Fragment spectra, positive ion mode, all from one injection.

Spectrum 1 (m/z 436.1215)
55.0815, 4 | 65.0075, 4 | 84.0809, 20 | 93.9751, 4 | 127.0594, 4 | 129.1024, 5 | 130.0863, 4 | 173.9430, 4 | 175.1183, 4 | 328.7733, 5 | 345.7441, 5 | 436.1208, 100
Low-mass fragments fit 130.0863 C6H12NO2+, 129.1024 C6H13N2O+, 84.0809 C5H10N+. Commonly read as 84.0809 (lysine or pipecolate immonium), though other structures fit. Formula: undetermined. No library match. Eluted at 0.4 min.

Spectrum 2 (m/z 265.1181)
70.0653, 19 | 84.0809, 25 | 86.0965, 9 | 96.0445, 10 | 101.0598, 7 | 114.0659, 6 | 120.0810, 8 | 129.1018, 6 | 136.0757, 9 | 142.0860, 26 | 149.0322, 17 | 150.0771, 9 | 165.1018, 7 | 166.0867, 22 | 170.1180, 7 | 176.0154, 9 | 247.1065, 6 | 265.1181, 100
Tentative composition C13H17N2O4+. This ion alone may not settle the call. Confidence 0.66. Eluted at 0.5 min.
Annotated peaks: m/z 265.1181 precursor | m/z 166.0867 C9H12NO2+ (loss of C4H5NO2) | m/z 165.1018 C9H13N2O+ | m/z 150.0771 C5H12NO4+ | m/z 142.0860 C7H12NO2+ | m/z 136.0757 C8H10NO+ | m/z 129.1018 C6H13N2O+ | m/z 120.0810 C8H10N+ | m/z 101.0598 C5H9O2+ | m/z 96.0445 C5H6NO+ | m/z 86.0965 C5H12N+ | m/z 84.0809 C5H10N+ | m/z 70.0653 C4H8N+

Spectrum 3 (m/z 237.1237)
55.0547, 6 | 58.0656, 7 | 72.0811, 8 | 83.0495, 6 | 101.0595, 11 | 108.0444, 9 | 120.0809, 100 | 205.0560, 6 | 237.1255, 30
Tentative composition C12H17N2O3+. Confidence 0.66. Eluted at 0.6 min.
Annotated peaks: m/z 237.1255 precursor | m/z 120.0809 C8H10N+ | m/z 108.0444 C6H6NO+ | m/z 101.0595 C5H9O2+ | m/z 83.0495 C5H7O+ | m/z 72.0811 C4H10N+ | m/z 58.0656 C3H8N+ | m/z 55.0547 C4H7+

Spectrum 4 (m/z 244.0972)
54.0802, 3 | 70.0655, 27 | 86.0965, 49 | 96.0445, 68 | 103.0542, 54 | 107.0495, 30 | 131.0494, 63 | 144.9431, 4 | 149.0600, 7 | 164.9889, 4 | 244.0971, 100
Tentative composition C14H14NO3+. Confidence 0.86. Eluted at 2.2 min.
Annotated peaks: m/z 244.0971 precursor | m/z 149.0600 C9H9O2+ (loss of C5H5NO) | m/z 131.0494 C9H7O+ | m/z 107.0495 C7H7O+ | m/z 103.0542 C8H7+ | m/z 96.0445 C5H6NO+ | m/z 70.0655 C4H8N+
Chance of each structure for C14H14NO3 [M]+: 2-(3-hydroxypyridin-1-ium-1-yl)-3-phenylpropanoate, O=C(O)C(Cc1ccccc1)[n+]1cccc(O)c1 (30%) | other (70%)

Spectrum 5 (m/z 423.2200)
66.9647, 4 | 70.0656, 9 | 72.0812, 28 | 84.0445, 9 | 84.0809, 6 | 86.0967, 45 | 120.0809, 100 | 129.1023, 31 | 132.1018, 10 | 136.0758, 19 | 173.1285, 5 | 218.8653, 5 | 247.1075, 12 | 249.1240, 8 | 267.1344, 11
Low-mass fragments fit 136.0758 C8H10NO+, 132.1018 C6H14NO2+, 129.1023 C6H13N2O+, 120.0809 C8H10N+, 86.0967 C5H12N+, 84.0809 C5H10N+, 84.0445 C4H6NO+, 72.0812 C4H10N+, 70.0656 C4H8N+. Commonly read as 136.0758 (tyrosine immonium), 120.0809 (phenylalanine immonium), 86.0967 (leucine or isoleucine immonium), though other structures fit. Candidate ion formulas, none certain: C15H31N6O8+ 0.20. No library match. Eluted at 2.4 min.

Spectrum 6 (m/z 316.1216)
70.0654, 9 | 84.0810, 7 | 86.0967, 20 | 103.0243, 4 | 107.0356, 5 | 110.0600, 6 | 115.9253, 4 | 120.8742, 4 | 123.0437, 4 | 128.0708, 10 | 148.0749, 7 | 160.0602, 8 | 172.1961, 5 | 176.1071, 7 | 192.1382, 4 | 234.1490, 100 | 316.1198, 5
Candidate ion formulas, none certain: C14H22NO5S+ 0.70. If right, neutral C14H21NO5S, [M+H]+. Assuming C14H22NO5S+: assigned ions: 234.1490 C14H20NO2+, 192.1382 C12H18NO+, 176.1071 C11H14NO+, 160.0602 C6H10NO4+, 148.0749 C9H10NO+, 128.0708 C6H10NO2+, 123.0437 C7H7O2+, 110.0600 C6H8NO+, 86.0967 C5H12N+, 84.0810 C5H10N+, 70.0654 C4H8N+. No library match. Eluted at 2.6 min.

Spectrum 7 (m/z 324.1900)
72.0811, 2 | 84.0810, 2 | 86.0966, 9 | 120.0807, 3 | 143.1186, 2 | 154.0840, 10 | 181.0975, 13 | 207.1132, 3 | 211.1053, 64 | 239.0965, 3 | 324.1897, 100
Likely formula C14H27N3O4 ([M+Na]+, ion C14H27N3NaO4+). Confidence 0.89. Eluted at 2.7 min.
Annotated peaks: m/z 324.1897 precursor | m/z 211.1053 C8H16N2NaO3+ | m/z 207.1132 C11H15N2O2+ | m/z 181.0975 C9H13N2O2+ | m/z 154.0840 C6H13NNaO2+ | m/z 120.0807 C8H10N+ | m/z 86.0966 C5H12N+

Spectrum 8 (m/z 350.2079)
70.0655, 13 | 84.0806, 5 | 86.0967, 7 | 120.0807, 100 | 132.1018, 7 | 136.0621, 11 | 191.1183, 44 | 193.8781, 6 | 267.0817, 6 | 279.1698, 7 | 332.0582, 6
[M+H]+ of C18H27N3O4; a weak lead is Ala-Phe-Ile, CCC(C)C(NC(=O)C(Cc1ccccc1)NC(=O)C(C)N)C(=O)O or something close to it. Confidence 0.51. Eluted at 3.0 min.
Annotated peaks: m/z 279.1698 C15H23N2O3+ (loss of C3H5NO) | m/z 191.1183 C11H15N2O+ | m/z 132.1018 C6H14NO2+ | m/z 120.0807 C8H10N+ | m/z 86.0967 C5H12N+ | m/z 84.0806 C5H10N+ | m/z 70.0655 C4H8N+
Chance of each structure for C18H27N3O4 [M+H]+: Ala-Phe-Leu, CC(C)CC(NC(=O)C(Cc1ccccc1)NC(=O)C(C)N)C(=O)O (16%) | Ala-Phe-Ile, CCC(C)C(NC(=O)C(Cc1ccccc1)NC(=O)C(C)N)C(=O)O (12%) | other (72%)

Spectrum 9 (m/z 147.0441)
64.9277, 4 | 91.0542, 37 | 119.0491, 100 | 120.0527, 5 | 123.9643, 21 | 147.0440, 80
The ion is C9H7O2+. This scan alone may not settle the call. Confidence 0.98. Eluted at 3.8 min.
Annotated peaks: m/z 147.0440 precursor | m/z 119.0491 C8H7O+ (loss of CO) | m/z 91.0542 C7H7+ (loss of C2O2)

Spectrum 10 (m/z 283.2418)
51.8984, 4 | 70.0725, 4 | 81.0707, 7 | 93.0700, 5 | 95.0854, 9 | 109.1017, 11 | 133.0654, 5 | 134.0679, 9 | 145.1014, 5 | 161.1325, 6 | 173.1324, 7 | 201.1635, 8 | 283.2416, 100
Tentative composition C21H31+. Confidence 0.73. Eluted at 4.2 min.
Annotated peaks: m/z 283.2416 precursor | m/z 201.1635 C15H21+ (loss of C6H10) | m/z 173.1324 C13H17+ | m/z 161.1325 C12H17+ | m/z 145.1014 C11H13+ | m/z 109.1017 C8H13+ | m/z 95.0854 C7H11+ | m/z 93.0700 C7H9+ | m/z 81.0707 C6H9+

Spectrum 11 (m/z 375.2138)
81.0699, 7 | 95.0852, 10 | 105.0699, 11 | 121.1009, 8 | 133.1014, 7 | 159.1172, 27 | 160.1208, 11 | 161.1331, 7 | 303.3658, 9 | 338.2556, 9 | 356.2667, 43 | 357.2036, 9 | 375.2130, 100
Likely formula C20H32O5 ([M+Na]+, ion C20H32NaO5+). Confidence 0.90. Eluted at 4.6 min.
Annotated peaks: m/z 375.2130 precursor | m/z 357.2036 C20H30NaO4+ (loss of H2O) | m/z 161.1331 C12H17+ | m/z 159.1172 C12H15+ | m/z 133.1014 C10H13+ | m/z 121.1009 C9H13+ | m/z 105.0699 C8H9+ | m/z 95.0852 C7H11+ | m/z 81.0699 C6H9+

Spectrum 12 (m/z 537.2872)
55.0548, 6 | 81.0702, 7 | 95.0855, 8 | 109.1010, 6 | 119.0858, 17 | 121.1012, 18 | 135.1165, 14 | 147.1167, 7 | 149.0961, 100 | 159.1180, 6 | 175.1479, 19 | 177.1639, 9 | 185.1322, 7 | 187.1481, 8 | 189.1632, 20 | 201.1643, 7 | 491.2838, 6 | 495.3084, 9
Low-mass fragments fit 149.0961 C10H13O+, 147.1167 C11H15+, 135.1165 C10H15+, 121.1012 C9H13+, 119.0858 C9H11+, 109.1010 C8H13+, 95.0855 C7H11+, 81.0702 C6H9+, 55.0548 C4H7+. Candidate ion formulas, none certain: C29H45O7S+ 0.31. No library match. Eluted at 4.9 min.

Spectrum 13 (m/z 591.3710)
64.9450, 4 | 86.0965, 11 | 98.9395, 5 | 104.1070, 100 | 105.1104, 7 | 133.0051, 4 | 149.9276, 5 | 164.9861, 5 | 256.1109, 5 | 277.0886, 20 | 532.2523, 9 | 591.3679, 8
Low-mass fragments fit 104.1070 C5H14NO+, 86.0965 C5H12N+. Commonly read as 104.1070 (choline), though other structures fit. Formula: undetermined. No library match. Eluted at 6.0 min.

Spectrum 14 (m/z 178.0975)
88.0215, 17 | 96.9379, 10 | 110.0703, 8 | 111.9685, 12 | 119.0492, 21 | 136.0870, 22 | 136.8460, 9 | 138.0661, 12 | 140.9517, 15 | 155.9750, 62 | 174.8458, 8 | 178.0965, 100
Tentative composition C9H12N3O+. The call may need more than this one scan. Eluted at 9.3 min.

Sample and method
Source: Rattus norvegicus
Acquired on: Q Exactive
Preparation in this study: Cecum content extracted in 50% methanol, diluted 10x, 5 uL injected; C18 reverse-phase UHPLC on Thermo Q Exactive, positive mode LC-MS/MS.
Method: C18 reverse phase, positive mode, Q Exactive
Extract: 50% MeOH
Material: cecum
Setting: site MI
Data set: CMI - SEED - Cecum Metabolomics
